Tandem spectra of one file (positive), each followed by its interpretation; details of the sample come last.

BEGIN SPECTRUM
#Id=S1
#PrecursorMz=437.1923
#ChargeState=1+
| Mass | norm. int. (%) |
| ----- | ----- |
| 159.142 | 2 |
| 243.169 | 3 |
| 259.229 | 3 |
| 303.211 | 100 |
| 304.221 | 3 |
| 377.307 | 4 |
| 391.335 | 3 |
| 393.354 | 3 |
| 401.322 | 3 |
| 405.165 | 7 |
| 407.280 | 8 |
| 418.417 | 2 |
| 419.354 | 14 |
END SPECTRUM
Best ion formula, uncertain: C24H30NaO6+. Another ion of the same compound would help confirm this. It comes off at 11.5 min.
Fragment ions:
- 405.165: C23H26NaO5+ loss of CH4O

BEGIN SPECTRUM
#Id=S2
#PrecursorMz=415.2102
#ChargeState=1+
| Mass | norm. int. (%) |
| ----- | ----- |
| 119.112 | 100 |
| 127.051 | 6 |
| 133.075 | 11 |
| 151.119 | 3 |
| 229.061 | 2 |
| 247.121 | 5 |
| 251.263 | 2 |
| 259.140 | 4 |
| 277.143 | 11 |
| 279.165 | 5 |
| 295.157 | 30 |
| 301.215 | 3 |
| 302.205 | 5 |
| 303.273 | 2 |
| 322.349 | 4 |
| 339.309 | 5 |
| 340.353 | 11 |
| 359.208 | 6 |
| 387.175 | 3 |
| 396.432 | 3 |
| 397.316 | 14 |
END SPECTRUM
Best ion formula, uncertain: C24H31O6+. A better scan would help confirm this. Much of the strong signal is not assigned to this ion. It comes off at 11.5 min.

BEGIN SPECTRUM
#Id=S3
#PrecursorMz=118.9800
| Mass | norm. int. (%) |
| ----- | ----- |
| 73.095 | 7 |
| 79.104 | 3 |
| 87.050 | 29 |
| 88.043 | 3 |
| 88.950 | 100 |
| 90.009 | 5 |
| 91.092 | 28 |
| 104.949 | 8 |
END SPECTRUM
Likely inorganic or metal-containing ion. A better scan would help confirm this. It comes off at 11.5 min.

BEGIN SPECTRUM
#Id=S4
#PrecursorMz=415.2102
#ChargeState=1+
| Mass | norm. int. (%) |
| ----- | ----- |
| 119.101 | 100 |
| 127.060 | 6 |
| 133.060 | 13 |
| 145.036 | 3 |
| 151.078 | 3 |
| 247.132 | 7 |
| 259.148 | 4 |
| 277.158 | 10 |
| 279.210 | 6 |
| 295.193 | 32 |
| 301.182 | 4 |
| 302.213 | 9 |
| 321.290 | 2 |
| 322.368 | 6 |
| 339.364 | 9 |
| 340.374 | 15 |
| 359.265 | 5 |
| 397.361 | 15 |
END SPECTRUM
Best ion formula, uncertain: C24H31O6+. A better scan would help confirm this. Much of the strong signal is not assigned to this ion. It comes off at 11.6 min.

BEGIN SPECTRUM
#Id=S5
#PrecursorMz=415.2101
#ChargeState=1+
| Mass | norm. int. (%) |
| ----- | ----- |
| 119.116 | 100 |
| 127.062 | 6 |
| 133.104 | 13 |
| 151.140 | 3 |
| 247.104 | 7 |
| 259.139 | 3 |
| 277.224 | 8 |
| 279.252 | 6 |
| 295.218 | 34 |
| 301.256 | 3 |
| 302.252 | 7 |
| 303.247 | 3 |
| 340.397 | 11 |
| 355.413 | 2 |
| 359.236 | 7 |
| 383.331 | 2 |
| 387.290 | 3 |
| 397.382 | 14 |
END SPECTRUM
Best ion formula, uncertain: C24H31O6+. A better scan would help confirm this. Much of the strong signal is not assigned to this ion. It comes off at 11.5 min.

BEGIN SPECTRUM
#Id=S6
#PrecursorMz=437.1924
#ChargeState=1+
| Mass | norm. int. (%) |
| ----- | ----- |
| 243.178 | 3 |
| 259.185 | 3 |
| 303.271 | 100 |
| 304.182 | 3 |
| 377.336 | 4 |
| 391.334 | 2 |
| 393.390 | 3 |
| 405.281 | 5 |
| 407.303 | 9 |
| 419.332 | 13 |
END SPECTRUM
Best ion formula, uncertain: C24H30NaO6+. Another ion of the same compound would help confirm this. Much of the strong signal is not assigned to this ion. It comes off at 11.5 min.

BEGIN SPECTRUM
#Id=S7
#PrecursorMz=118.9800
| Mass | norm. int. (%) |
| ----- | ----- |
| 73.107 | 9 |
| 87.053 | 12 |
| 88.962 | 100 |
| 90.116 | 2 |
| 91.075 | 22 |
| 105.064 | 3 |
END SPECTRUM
Likely inorganic or metal-containing ion. A better scan would help confirm this. It comes off at 11.6 min.

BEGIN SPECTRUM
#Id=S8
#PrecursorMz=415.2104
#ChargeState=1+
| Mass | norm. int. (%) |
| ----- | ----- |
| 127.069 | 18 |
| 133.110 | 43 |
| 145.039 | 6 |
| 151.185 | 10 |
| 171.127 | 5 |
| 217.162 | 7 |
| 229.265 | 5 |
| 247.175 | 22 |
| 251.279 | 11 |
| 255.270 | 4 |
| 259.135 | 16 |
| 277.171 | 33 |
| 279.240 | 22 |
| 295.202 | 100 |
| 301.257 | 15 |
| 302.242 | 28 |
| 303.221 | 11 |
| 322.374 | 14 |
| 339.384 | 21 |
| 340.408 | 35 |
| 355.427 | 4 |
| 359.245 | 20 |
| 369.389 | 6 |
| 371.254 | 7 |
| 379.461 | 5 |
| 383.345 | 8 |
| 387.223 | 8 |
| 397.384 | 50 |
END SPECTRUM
Best ion formula, uncertain: C24H31O6+. A better scan would help confirm this. Much of the strong signal is not assigned to this ion. It comes off at 11.5 min.

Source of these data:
Sample origin: Homo sapiens
MS platform: LTQ Orbitrap Velos (Thermo Scientific)
This injection: material: maternal plasma
Data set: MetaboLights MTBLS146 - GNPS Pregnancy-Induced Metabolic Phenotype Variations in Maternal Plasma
